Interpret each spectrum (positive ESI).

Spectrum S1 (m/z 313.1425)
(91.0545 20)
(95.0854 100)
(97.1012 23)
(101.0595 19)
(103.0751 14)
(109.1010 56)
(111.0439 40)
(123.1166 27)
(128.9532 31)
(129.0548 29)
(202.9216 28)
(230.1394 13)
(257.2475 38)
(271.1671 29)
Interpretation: Best ion formula, uncertain: C19H21O4+. This scan alone may not settle the call. Retention time: 0.7 min.

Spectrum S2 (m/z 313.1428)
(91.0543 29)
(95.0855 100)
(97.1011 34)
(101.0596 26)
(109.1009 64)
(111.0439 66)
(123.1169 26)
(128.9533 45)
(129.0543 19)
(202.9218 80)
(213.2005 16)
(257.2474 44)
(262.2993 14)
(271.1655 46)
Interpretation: Best ion formula, uncertain: C19H21O4+. This scan alone may not settle the call. Retention time: 1.8 min.

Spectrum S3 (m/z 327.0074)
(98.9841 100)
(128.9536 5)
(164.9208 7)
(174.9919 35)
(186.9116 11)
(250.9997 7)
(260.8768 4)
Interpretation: Best ion formula, uncertain: C9H19Cl3O4P+. The call may need more than this one scan. Retention time: 0.9 min.

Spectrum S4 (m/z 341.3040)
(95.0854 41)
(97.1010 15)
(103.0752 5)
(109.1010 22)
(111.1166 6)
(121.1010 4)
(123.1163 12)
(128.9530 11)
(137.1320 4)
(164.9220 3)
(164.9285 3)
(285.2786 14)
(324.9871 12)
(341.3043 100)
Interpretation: Fragment formulas: 285.2786 C18H37O2+, 109.1010 C8H13+, 97.1010 C7H13+, 95.0854 C7H11+. Likely the lipid MG 18:0 (C21H42O4, [M+H-H2O]+). Retention time: 1.4 min.

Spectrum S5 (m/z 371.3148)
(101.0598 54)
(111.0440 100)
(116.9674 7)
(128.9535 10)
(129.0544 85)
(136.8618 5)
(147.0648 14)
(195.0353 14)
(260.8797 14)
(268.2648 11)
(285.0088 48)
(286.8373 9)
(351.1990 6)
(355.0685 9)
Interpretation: Tentatively Di(2-ethylhexyl) adipate, CCCCC(CC)COC(=O)CCCCC(=O)OCC(CC)CCCC (C22H42O4, [M+H]+). Likely class: Fatty Acyls. This scan alone may not settle the call. Retention time: 1.2 min.
Structure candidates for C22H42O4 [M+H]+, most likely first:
  Di(2-ethylhexyl) adipate, CCCCC(CC)COC(=O)CCCCC(=O)OCC(CC)CCCC, p=52%
  Dioctyl adipate, CCCCCCCCOC(=O)CCCCC(=O)OCCCCCCCC, p=9%
  not listed, p=39%

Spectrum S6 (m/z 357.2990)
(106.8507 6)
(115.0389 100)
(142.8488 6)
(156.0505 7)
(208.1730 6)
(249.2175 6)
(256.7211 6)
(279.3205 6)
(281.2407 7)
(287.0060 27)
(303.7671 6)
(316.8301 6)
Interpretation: Best ion formula, uncertain: C21H41O4+. Retention time: 1.4 min.

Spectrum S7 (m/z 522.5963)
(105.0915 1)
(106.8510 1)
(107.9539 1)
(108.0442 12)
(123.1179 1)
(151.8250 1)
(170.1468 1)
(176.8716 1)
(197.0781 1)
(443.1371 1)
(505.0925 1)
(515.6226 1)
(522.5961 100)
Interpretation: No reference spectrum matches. No confident formula. Low-mass fragments fit 108.0442 C6H6NO+, 105.0915 C5H13O2+. Retention time: 0.9 min.

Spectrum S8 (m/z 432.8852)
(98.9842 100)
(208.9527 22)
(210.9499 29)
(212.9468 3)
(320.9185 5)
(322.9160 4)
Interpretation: Reads as inorganic or metal-containing ion. Retention time: 0.1 min.

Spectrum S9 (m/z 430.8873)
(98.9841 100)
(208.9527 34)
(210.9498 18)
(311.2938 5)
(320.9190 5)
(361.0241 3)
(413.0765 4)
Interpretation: Reads as inorganic or metal-containing ion. Retention time: 1.2 min.

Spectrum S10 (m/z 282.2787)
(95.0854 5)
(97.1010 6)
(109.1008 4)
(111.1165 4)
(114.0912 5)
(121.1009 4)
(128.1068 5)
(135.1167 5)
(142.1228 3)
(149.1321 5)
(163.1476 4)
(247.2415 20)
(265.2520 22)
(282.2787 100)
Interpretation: Tentatively the lipid FA 18:1 amide (C18H35NO, [M+H]+). Retention time: 0.6 min.

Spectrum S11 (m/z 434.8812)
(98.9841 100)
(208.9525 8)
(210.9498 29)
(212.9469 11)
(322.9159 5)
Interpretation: Reads as inorganic or metal-containing ion. Retention time: 2.1 min.

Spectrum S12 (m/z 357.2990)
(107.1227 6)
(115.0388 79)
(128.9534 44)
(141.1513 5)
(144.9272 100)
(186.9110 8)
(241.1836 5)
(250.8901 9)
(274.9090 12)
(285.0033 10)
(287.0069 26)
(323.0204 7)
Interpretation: C21H41O4+; most likely C21H40O4 as [M+H]+. No structure assigned. Much of the strong signal is not assigned to this ion. Retention time: 0.4 min.

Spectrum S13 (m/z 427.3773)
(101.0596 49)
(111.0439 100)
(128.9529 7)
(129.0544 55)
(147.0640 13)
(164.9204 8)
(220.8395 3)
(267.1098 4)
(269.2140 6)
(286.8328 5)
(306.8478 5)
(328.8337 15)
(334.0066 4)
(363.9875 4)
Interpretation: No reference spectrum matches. Ranked ion formulas (unconfirmed): C26H51O4+ (49% of fragment height). The first would be C26H50O4 as [M+H]+. If C26H51O4+: main product ions: 129.0544 C6H9O3+, 111.0439 C6H7O2+, 101.0596 C5H9O2+. Retention time: 1.6 min.

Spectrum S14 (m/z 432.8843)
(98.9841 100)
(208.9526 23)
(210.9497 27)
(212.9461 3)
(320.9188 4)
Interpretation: Reads as inorganic or metal-containing ion. Retention time: 1.2 min.

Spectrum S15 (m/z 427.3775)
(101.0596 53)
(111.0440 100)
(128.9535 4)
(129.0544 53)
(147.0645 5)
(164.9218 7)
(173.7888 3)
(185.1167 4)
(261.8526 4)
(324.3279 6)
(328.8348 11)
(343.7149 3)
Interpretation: Assigned ions: 185.1167 C10H17O3+, 147.0645 C6H11O4+, 129.0544 C6H9O3+, 111.0440 C6H7O2+, 101.0596 C5H9O2+. C26H51O4+; most likely C26H50O4 as [M+H]+. No structure assigned. Retention time: 0.6 min.
Structure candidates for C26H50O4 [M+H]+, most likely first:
  bis(8-methylnonyl) hexanedioate, CC(C)CCCCCCCOC(=O)CCCCC(=O)OCCCCCCCC(C)C, p=21%
  didecyl hexanedioate, CCCCCCCCCCOC(=O)CCCCC(=O)OCCCCCCCCCC, p=8%
  bis(5-methyl-2-propan-2-ylhexyl) hexanedioate, CC(C)CCC(COC(=O)CCCCC(=O)OCC(CCC(C)C)C(C)C)C(C)C, p=3%
  not listed, p=68%

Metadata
Organism or sample type: Mus musculus
Mass spectrometer: LTQ Orbitrap Velos
Strain: C57BL/6J
Extract: MPLEx chloroform/methanol, lipid phase
Treatment: West Nile virus E218A mutant
Time: 1 days
Material: brain cortex
Method: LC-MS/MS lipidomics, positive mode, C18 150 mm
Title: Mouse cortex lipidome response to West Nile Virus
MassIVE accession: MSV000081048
